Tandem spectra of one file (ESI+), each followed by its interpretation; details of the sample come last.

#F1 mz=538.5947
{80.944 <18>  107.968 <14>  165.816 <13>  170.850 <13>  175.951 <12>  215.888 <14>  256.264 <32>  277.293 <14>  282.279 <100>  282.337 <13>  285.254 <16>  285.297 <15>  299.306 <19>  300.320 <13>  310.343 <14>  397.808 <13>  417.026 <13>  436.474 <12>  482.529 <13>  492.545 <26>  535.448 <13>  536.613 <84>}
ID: Tentative composition C36H76NO+. This spectrum alone may not be enough to confirm it. Much of the strong signal is not assigned to this ion. Eluted at 11.4 min.

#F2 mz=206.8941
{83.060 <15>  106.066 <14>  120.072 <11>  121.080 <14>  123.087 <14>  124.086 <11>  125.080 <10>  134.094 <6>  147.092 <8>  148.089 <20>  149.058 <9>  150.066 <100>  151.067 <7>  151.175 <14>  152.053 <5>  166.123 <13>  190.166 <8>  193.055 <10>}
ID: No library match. No formula scored well. Eluted at 12.4 min.

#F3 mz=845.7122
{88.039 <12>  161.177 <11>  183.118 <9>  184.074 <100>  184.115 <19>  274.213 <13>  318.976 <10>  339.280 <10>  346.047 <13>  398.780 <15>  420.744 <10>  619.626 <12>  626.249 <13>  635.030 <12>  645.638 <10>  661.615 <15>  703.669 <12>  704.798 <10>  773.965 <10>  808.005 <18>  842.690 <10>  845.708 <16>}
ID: Tentatively the lipid PC O-40:2 (C48H94NO7P, [M+NH4]+). Estimated probability 0.57. Eluted at 13.4 min.

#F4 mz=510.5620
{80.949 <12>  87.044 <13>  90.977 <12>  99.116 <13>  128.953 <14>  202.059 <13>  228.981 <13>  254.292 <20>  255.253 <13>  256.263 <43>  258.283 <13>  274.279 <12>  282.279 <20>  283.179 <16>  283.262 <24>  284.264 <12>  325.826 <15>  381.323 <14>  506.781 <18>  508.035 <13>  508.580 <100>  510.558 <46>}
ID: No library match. No formula scored well. Fragments with one fitting formula: 99.116 C7H15+, 87.044 C4H7O2+. Eluted at 12.2 min.

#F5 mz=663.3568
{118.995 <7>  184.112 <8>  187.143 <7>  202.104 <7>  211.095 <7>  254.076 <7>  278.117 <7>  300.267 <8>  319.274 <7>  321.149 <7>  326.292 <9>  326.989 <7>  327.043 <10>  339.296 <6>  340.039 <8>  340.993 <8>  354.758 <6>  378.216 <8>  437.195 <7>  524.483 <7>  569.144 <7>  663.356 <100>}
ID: Tentative composition C30H56NaO14+. Another ion of the same compound would help confirm this. Eluted at 6.3 min.

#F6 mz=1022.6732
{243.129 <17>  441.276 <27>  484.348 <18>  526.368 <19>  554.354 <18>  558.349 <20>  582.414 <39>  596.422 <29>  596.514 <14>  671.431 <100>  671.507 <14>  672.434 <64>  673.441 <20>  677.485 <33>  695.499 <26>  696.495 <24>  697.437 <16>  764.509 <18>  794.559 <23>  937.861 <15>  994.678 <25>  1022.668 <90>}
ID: Ion C52H92N7O13+, likely [M+H]+ of C52H91N7O13; structure open. Estimated probability 0.95. Eluted at 9.1 min.
Candidates for C52H91N7O13 [M+H]+, with the chance of each: 0.24 CC(C)CCCCCCCCCC1CC(=O)NC(CCC(=O)O)C(=O)NC(CC(C)C)C(=O)NC(CC(C)C)C(=O)NC(C(C)C)C(=O)NC(CC(=O)O)C(=O)NC(CC(C)C)C(=O)NC(C(C)C)C(=O)O1; 0.05 CCC(C)CCCCCCCCC1CC(=O)NC(CCC(=O)O)C(=O)NC(CC(C)C)C(=O)NC(CC(C)C)C(=O)NC(C(C)C)C(=O)NC(CC(=O)O)C(=O)NC(CC(C)C)C(=O)NC(C(C)C)C(=O)O1; 0.04 CCCCCCCCCCCCCC1OC(=O)C(CC(C)C)NC(=O)C(CC(C)C)NC(=O)C(CC(=O)O)NC(=O)C(C(C)C)NC(=O)C(CC(C)C)NC(=O)C(C(C)C)NC(=O)C(CCC(=O)O)NC1=O; 0.03 Surfactin, CCCCCCCCCCCC1CC(=O)NC(CCC(=O)O)C(=O)NC(CC(C)C)C(=O)NC(CC(C)C)C(=O)NC(C(C)C)C(=O)NC(CC(=O)O)C(=O)NC(CC(C)C)C(=O)NC(CC(C)C)C(=O)O1; 0.64 other

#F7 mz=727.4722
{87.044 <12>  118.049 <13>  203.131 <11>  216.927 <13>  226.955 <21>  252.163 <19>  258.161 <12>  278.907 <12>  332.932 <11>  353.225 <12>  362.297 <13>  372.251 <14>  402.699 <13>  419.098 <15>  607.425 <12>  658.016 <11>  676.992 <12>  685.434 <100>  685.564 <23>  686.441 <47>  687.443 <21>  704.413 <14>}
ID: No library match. No formula scored well. Fragments with one fitting formula: 118.049 C4H8NO3+, 87.044 C4H7O2+. Eluted at 12.8 min.

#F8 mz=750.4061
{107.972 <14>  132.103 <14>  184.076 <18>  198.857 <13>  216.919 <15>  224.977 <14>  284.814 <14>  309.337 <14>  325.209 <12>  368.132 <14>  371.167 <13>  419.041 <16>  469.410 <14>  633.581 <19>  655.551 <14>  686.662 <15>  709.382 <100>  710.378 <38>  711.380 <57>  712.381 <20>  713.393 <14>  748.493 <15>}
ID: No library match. Ranked ion formulas (unconfirmed): C39H60NO13+, score 0.14. Fragments with one fitting formula: 132.103 C6H14NO2+. Eluted at 10.9 min.

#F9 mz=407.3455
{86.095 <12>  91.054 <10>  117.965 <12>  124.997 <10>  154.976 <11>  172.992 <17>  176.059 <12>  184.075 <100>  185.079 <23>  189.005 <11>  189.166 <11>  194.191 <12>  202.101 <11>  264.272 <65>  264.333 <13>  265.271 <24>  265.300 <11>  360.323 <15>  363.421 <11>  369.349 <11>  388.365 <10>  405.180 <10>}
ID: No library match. No formula scored well. Fragments with one fitting formula: 91.054 C7H7+, 86.095 C5H12N+. Eluted at 9.2 min.

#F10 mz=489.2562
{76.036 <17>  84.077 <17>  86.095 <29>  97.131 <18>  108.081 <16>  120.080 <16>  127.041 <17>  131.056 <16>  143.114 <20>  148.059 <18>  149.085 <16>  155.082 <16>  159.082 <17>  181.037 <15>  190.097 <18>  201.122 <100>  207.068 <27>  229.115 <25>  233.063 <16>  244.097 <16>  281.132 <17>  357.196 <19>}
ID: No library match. No formula scored well. Fragments with one fitting formula: 108.081 C7H10N+, 86.095 C5H12N+. Eluted at 3.3 min.

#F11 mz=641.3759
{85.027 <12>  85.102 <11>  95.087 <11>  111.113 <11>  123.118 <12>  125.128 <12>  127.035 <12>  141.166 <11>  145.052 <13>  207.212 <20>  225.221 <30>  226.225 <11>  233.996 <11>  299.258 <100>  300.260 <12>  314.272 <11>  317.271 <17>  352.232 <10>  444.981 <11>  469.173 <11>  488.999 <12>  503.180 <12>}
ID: Tentative composition C30H57O14+. Eluted at 6.3 min.

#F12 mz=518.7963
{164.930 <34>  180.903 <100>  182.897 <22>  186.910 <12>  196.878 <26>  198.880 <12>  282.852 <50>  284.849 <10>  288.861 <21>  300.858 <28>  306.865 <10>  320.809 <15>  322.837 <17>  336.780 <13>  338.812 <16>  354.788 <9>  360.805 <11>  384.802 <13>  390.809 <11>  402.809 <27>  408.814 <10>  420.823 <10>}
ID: Reads as inorganic or metal-containing ion. Estimated probability 0.80. Eluted at 0.2 min.

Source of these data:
Organism listed for the study: Homo sapiens
MS platform: maXis
Preparation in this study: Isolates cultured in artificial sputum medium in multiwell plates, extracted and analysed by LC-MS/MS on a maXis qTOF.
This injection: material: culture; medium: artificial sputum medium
Project: CF Strains ASM Media
